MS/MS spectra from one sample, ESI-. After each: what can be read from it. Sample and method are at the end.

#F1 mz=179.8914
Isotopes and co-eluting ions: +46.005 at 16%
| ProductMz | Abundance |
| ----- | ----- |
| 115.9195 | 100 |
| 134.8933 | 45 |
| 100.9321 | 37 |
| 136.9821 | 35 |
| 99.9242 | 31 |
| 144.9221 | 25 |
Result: Likely inorganic or metal-containing ion. Eluted at 1.9 min. Collision energy 21.5.

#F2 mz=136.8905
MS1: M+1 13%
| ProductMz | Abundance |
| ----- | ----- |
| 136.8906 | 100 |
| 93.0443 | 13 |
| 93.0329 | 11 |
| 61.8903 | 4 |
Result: Likely inorganic or metal-containing ion. A better scan would help confirm this. Eluted at 1.9 min. Collision energy 21.5.

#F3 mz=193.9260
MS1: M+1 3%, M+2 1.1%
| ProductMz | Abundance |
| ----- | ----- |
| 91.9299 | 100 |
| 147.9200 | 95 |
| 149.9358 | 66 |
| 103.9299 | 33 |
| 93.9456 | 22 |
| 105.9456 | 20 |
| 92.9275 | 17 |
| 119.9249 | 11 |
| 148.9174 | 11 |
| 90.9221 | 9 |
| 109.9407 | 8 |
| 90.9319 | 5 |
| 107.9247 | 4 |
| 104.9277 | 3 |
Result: Likely inorganic or metal-containing ion. Eluted at 1.9 min. Collision energy 21.5.

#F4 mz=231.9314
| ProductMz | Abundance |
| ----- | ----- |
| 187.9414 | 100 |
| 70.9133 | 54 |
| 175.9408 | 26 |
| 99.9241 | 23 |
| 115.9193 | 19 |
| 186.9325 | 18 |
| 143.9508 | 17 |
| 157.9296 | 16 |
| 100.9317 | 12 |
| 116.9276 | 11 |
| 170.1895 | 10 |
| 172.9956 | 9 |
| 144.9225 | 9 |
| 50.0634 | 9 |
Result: Likely inorganic or metal-containing ion. Eluted at 1.9 min. Collision energy 21.5.

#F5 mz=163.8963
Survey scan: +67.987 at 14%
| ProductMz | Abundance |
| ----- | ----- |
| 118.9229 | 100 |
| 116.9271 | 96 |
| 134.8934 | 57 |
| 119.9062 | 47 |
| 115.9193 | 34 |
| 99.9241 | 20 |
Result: Likely inorganic or metal-containing ion. Eluted at 1.9 min. Collision energy 21.5.

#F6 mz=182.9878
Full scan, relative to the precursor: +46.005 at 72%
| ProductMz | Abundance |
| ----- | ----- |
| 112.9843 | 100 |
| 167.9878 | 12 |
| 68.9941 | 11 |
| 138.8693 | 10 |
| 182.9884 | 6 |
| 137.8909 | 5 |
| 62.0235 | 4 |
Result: Likely inorganic or metal-containing ion. A better scan would help confirm this. Eluted at 1.9 min. Collision energy 21.5.

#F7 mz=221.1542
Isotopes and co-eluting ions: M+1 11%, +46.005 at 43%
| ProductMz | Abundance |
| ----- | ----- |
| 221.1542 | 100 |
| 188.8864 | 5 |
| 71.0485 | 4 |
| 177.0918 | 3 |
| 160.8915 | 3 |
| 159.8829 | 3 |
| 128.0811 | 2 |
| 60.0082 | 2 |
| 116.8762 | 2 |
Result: Tentative composition C14H21O2-. A better scan would help confirm this. Eluted at 1.9 min. Collision energy 21.5.

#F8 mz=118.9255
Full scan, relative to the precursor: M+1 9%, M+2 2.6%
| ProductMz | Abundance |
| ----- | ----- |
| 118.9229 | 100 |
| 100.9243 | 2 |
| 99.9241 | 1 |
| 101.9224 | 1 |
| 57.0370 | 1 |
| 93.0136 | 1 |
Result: Likely inorganic or metal-containing ion. Eluted at 1.9 min. Collision energy 21.5.

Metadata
Organism: Solanum lycopersicum
Mass spectrometer: Thermo Q Exactive Plus Orbitrap
Preparation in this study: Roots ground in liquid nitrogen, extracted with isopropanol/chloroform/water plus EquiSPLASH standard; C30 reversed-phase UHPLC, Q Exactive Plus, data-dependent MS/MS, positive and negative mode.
Treatment: hypoxia (48 h waterlogging)
Extract: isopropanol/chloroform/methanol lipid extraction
Strain: Moneymaker
Method: C30 reversed phase, negative mode
Material: roots
Data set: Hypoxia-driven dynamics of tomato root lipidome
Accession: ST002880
